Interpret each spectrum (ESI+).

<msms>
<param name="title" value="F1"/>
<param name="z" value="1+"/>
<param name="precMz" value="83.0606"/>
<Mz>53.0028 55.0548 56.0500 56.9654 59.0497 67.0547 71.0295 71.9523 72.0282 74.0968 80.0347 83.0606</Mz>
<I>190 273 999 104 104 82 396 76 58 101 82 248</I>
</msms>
Likely formula C4H6N2 ([M+H]+, ion C4H7N2+). RT 0.0 min.

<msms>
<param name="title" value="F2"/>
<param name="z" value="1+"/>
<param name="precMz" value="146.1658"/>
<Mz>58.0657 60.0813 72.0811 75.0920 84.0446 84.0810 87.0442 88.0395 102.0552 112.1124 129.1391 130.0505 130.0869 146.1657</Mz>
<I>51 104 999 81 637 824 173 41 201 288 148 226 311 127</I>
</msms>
[M+H]+ of C7H19N3: spermidine, NCCCCNCCCN. Much of the strong signal is not assigned to this ion. RT 0.5 min.

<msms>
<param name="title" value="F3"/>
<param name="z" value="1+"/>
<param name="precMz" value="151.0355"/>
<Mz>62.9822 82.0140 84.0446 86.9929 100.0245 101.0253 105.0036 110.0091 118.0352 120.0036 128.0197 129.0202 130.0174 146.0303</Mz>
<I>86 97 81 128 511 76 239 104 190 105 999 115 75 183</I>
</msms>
Reads as magnesium adduct ion (MgC5H7N2O2+). RT 0.2 min.

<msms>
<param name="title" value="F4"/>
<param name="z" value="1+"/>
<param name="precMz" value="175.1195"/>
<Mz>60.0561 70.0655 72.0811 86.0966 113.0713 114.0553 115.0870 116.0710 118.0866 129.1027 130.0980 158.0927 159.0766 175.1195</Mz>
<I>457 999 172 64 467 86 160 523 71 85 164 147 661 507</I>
<annotation>"" "C4H8N+" "C4H10N+" "C5H12N+" "C5H9N2O+" "C5H8NO2+" "C5H11N2O+" "C5H10NO2+" "C5H12NO2+" "" "C5H12N3O+" "C6H12N3O2+" "" "precursor"</annotation>
</msms>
[M+H]+ of C6H14N4O2, probably Arginine, NC(N)=NCCCC(N)C(=O)O. Likely class: Carboxylic acids and derivatives. RT 0.4 min.
Structure candidates for C6H14N4O2 [M+H]+, most likely first: Arginine, NC(N)=NCCCC(N)C(=O)O: 0.80; none of these: 0.20

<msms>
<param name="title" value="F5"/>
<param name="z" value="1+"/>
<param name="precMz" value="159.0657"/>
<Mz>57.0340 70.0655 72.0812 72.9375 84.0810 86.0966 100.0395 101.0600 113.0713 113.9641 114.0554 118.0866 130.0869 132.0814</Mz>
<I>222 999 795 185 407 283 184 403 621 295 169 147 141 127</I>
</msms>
Small ions: 114.0554 C5H8NO2+, 113.0713 C5H9N2O+, 101.0600 C5H9O2+, 100.0395 C4H6NO2+, 57.0340 C3H5O+. Formula: undetermined. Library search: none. RT 0.5 min.

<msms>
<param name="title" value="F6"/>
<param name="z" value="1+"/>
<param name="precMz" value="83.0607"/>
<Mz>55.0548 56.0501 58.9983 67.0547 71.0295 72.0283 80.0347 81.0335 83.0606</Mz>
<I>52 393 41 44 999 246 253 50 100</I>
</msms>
Best ion formula, uncertain: C4H7N2+. A better scan would help confirm this. Much of the strong signal is not assigned to this ion. RT 0.5 min.

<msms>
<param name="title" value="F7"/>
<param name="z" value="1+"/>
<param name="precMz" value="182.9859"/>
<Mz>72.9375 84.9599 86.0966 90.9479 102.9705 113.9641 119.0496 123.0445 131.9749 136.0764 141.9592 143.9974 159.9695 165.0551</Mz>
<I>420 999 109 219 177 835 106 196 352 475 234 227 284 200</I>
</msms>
Reads as iron adduct ion (FeC5H7N2O2+). RT 0.6 min.

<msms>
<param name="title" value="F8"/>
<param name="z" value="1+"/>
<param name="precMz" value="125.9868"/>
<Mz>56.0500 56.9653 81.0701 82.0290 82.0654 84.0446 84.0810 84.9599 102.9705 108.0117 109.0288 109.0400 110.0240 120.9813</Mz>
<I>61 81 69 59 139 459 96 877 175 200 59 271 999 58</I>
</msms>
Likely inorganic or metal-containing ion. A better scan would help confirm this. RT 0.5 min.

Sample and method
Species: Mus musculus
MS platform: Q Exactive
Material: feces
Title: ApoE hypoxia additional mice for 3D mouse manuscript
Keywords: bile acids, murine
